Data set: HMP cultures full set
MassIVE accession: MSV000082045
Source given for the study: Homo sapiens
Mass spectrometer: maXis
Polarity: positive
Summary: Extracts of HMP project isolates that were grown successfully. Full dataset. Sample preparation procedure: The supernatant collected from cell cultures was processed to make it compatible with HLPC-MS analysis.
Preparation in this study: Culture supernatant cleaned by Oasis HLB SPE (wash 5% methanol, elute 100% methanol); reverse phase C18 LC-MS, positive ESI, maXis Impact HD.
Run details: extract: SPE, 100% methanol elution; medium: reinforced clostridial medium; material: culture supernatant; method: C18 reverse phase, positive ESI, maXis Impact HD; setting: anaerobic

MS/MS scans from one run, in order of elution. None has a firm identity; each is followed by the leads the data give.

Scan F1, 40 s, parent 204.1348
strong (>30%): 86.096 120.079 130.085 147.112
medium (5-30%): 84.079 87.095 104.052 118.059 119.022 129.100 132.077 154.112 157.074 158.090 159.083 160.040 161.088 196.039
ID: Likely formula C8H17N3O3 ([M+H]+, ion C8H18N3O3+). Class: Carboxylic acids and derivatives.
Candidates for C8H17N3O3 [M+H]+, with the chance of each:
GK dipeptide, NCCCCC(NC(=O)CN)C(=O)O: 0.22
6-amino-2-(methylcarbamoylamino)hexanoic acid, CNC(=O)NC(CCCCN)C(=O)O: 0.06
not listed: 0.72
Peaks:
86.096 C5H12N+
118.059 C3H8N3O2+
129.100 C6H13N2O+
130.085 C6H12NO2+
147.112 C6H15N2O2+
158.090 C6H12N3O2+

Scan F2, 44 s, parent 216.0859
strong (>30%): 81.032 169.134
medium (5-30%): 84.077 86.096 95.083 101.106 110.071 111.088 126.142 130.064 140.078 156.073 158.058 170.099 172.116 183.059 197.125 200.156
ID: Low-mass fragments fit 86.096 C5H12N+.

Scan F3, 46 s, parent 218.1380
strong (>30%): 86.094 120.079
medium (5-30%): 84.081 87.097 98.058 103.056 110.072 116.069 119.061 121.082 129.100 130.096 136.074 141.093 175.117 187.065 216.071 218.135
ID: Tentative composition C10H20NO4+.
Peaks:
84.081 C5H10N+
116.069 C5H10NO2+
136.074 C8H10NO+
218.135 C10H20NO4+ (precursor)

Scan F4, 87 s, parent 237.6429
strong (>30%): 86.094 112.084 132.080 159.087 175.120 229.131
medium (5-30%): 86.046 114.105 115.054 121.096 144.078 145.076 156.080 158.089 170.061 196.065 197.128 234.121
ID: Unassigned.

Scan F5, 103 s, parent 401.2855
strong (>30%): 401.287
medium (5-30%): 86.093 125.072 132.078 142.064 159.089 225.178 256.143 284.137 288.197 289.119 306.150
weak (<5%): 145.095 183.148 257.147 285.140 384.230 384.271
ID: Low-mass fragments fit 145.095 C6H13N2O2+, 142.064 C10H8N+.

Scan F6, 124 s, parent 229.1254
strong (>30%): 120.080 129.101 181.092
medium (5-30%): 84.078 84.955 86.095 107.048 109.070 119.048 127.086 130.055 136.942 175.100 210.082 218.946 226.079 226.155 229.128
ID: Unassigned.

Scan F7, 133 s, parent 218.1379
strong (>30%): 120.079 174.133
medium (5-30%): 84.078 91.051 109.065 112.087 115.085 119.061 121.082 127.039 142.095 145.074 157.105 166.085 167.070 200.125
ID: Tentative composition C10H20NO4+.
Peaks:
109.065 C7H9O+
166.085 C9H12NO2+
200.125 C10H18NO3+

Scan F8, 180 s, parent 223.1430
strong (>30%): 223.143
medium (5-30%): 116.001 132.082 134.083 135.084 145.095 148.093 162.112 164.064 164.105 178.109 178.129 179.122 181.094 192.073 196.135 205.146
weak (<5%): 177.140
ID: Tentative composition C12H19N2O2+. A better scan would help confirm this.

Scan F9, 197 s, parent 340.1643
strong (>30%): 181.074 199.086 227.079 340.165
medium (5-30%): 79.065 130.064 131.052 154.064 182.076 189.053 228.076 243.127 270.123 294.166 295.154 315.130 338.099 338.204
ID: Low-mass fragments fit 130.064 C9H8N+.

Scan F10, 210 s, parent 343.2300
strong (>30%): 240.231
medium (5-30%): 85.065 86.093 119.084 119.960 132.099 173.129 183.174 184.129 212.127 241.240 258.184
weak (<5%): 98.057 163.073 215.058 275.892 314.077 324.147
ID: Low-mass fragments fit 119.084 C9H11+, 85.065 C5H9O+.

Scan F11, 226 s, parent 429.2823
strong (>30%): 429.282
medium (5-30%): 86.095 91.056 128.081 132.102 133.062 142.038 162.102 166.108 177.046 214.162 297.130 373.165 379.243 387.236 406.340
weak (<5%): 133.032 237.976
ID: Low-mass fragments fit 86.095 C5H12N+.

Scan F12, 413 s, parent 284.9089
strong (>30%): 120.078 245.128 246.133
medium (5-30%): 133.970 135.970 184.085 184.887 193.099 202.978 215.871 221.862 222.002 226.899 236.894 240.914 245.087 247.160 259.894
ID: No annotation.
